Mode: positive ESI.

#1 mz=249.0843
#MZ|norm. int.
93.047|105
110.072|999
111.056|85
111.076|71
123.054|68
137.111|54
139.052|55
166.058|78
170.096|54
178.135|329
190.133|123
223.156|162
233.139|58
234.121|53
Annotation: Tentative composition C10H14N2NaO4+. Another ion of the same compound would help confirm this. Elutes at 0.7 min.
Peaks: m/z 123.054 C4H8N2NaO+; m/z 111.056 C5H7N2O+

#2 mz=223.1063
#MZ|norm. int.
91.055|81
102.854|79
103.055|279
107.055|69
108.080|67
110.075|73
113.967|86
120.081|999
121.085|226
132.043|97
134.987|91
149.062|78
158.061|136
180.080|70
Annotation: C11H15N2O3+; most likely C11H14N2O3 as [M+H]+. No structure assigned. Elutes at 0.7 min.
Candidates for C11H14N2O3 [M+H]+, with the chance of each: Glycyl-phenylalanine, NCC(=O)NC(Cc1ccccc1)C(=O)O, p=0.07; 2-(methylcarbamoylamino)-3-phenylpropanoic acid, CNC(=O)NC(Cc1ccccc1)C(=O)O, p=0.03; something else, p=0.90
Peaks: m/z 158.061 C10H8NO+; m/z 149.062 C9H9O2+; m/z 132.043 C8H6NO+; m/z 120.081 C8H10N+; m/z 108.080 C7H10N+; m/z 103.055 C8H7+; m/z 91.055 C7H7+

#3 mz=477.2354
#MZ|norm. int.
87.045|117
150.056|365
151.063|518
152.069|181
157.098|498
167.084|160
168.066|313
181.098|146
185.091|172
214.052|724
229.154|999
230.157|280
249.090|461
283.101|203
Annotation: C20H37N4O7S+; most likely C20H36N4O7S as [M+H]+. No structure assigned. Elutes at 1.3 min.
Peaks: m/z 283.101 C14H19O4S+; m/z 229.154 C11H21N2O3+; m/z 185.091 C8H13N2O3+; m/z 181.098 C9H13N2O2+; m/z 168.066 C8H10NO3+; m/z 157.098 C7H13N2O2+; m/z 150.056 C8H8NO2+; m/z 87.045 C4H7O2+

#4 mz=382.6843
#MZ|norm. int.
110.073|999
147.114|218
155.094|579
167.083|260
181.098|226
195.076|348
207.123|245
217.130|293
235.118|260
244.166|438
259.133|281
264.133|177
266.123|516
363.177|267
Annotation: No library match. No formula scored well. Elutes at 3.2 min.

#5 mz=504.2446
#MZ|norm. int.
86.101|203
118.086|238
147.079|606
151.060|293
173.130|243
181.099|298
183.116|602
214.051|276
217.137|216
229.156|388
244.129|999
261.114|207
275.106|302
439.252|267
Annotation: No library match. No formula scored well. Fragments with one fitting formula: 118.086 C5H12NO2+. Elutes at 3.7 min.

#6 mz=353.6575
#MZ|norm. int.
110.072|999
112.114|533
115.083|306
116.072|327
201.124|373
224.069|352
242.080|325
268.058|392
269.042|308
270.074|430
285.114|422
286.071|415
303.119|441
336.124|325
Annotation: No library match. No formula scored well. Fragments with one fitting formula: 116.072 C5H10NO2+, 112.114 C7H14N+. Elutes at 4.4 min.

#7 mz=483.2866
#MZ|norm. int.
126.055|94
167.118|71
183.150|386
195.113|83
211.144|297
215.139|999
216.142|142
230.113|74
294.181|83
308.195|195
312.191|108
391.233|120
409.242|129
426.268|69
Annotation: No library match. No formula scored well. Elutes at 4.5 min.

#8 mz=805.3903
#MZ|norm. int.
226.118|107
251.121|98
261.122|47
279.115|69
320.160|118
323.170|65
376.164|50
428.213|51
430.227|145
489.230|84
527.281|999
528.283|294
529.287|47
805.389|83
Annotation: C37H57N8O10S+; most likely C37H56N8O10S as [M+H]+. No structure assigned. Elutes at 4.6 min.
Candidates for C37H56N8O10S [M+H]+, with the chance of each: CSCCC(N)C(=O)NC(Cc1ccccc1)C(=O)N1CCCC1C(=O)N1CCCC1C(=O)NC(CCC(N)=O)C(=O)NC(CO)C(=O)NC(C(=O)O)C(C)C (in silico), p=0.21; something else, p=0.79

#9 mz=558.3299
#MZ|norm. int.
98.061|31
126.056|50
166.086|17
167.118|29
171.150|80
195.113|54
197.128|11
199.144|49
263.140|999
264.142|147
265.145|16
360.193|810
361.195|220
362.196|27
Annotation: [M+H]+ of C29H43N5O6; probably CC(C)C(N)C(=O)NC(C(=O)N1CCCC1C(=O)N1CCCC1C(=O)NC(Cc1ccccc1)C(=O)O)C(C)C or a near isomer. Elutes at 4.6 min.
Candidates for C29H43N5O6 [M+H]+, with the chance of each: CC(C)C(N)C(=O)NC(C(=O)N1CCCC1C(=O)N1CCCC1C(=O)NC(Cc1ccccc1)C(=O)O)C(C)C, p=0.78; something else, p=0.22
Peaks: m/z 263.140 C14H19N2O3+; m/z 199.144 C10H19N2O2+; m/z 195.113 C10H15N2O2+; m/z 171.150 C9H19N2O+; m/z 126.056 C6H8NO2+

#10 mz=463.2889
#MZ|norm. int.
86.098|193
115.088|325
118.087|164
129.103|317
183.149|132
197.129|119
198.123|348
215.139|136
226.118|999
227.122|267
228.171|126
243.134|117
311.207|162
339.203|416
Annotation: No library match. No formula scored well. Fragments with one fitting formula: 118.087 C5H12NO2+, 115.088 C5H11N2O+, 86.098 C5H12N+. Often a marker: 86.098 (leucine or isoleucine immonium); isomers are possible. Elutes at 4.6 min.

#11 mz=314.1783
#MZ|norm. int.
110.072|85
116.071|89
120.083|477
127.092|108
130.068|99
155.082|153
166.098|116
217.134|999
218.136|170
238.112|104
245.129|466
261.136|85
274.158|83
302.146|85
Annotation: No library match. No formula scored well. Fragments with one fitting formula: 116.071 C5H10NO2+. Elutes at 4.7 min.

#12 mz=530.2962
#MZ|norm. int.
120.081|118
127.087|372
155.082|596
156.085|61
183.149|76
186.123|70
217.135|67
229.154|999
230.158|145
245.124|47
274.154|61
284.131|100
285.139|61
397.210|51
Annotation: Tentatively CCC(C)C(NC(=O)C1CCCN1C(=O)C(Cc1ccccc1)NC(=O)C1CCCN1C(=O)CN)C(=O)O or a related isomer (C27H39N5O6, [M+H]+). Elutes at 4.8 min.
Candidates for C27H39N5O6 [M+H]+, with the chance of each: CCC(C)C(NC(=O)C1CCCN1C(=O)C(Cc1ccccc1)NC(=O)C1CCCN1C(=O)CN)C(=O)O, p=0.29; CC(C)CC(NC(=O)C1CCCN1C(=O)C(Cc1ccccc1)NC(=O)C1CCCN1C(=O)CN)C(=O)O, p=0.17; something else, p=0.54
Peaks: m/z 285.139 C20H17N2+; m/z 284.131 C17H18NO3+; m/z 245.124 C9H17N4O4+; m/z 229.154 C11H21N2O3+; m/z 217.135 C13H17N2O+; m/z 186.123 C8H16N3O2+; m/z 183.149 C10H19N2O+; m/z 155.082 C7H11N2O2+; m/z 127.087 C6H11N2O+; m/z 120.081 C8H10N+

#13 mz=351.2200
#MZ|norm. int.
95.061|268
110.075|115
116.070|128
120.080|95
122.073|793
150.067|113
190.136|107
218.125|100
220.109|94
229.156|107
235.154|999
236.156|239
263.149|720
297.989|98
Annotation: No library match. No formula scored well. Fragments with one fitting formula: 116.070 C5H10NO2+, 95.061 C5H7N2+. Elutes at 5.0 min.

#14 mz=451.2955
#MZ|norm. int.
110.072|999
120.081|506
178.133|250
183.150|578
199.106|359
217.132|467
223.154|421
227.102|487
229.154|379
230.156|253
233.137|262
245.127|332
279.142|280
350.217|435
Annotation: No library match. No formula scored well. Elutes at 5.2 min.

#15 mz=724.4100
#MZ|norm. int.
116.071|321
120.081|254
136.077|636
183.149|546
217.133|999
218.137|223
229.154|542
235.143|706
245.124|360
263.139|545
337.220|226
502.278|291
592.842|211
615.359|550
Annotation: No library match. No formula scored well. Fragments with one fitting formula: 116.071 C5H10NO2+. Elutes at 5.6 min.

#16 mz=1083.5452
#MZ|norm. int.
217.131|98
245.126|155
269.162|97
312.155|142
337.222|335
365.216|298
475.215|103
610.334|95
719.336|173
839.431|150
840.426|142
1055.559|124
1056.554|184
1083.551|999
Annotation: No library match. No formula scored well. Mass differences fit CO to 1055.559. Elutes at 5.9 min.

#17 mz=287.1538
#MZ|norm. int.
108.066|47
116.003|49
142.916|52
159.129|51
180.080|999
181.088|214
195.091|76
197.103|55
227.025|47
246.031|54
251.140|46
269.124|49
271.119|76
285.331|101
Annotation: Tentative composition C20H19N2+. Elutes at 7.9 min.
Peaks: m/z 195.091 C13H11N2+; m/z 180.080 C13H10N+

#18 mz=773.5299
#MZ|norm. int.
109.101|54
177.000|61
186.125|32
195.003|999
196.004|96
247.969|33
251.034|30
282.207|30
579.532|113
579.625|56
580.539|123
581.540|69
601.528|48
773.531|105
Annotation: Tentative composition C40H79NaO10P+. Elutes at 8.7 min.
Peaks: m/z 773.531 C40H79NaO10P+ precursor; m/z 195.003 C3H9NaO6P+; m/z 177.000 C3H6NaO7+

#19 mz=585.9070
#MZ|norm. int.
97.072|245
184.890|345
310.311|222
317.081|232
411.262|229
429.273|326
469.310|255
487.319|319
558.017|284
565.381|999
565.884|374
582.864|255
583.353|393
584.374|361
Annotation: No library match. No formula scored well. Elutes at 9.0 min.

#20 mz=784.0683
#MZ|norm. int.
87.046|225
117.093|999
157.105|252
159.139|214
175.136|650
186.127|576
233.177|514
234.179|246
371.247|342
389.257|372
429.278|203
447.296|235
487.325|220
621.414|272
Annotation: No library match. No formula scored well. Fragments with one fitting formula: 87.046 C4H7O2+. Elutes at 9.3 min.

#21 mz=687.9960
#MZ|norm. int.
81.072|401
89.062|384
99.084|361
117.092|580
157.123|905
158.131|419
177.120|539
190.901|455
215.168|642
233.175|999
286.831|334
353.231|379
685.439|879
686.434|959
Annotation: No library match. No formula scored well. Fragments with one fitting formula: 81.072 C6H9+. Elutes at 9.3 min.

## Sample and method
Mass spectrometer: maxis
Study design: Untargeted metabolomics of two growth media, cation-adjusted Mueller-Hinton broth and RPMI, each with or without Staphylococcus aureus. The design compares culture against medium-only controls in each medium.
Preparation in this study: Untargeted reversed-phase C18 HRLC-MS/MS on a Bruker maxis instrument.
Run type: medium control
Medium: CA-MHB
Study: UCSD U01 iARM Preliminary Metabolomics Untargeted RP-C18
Keywords: UCSD U01
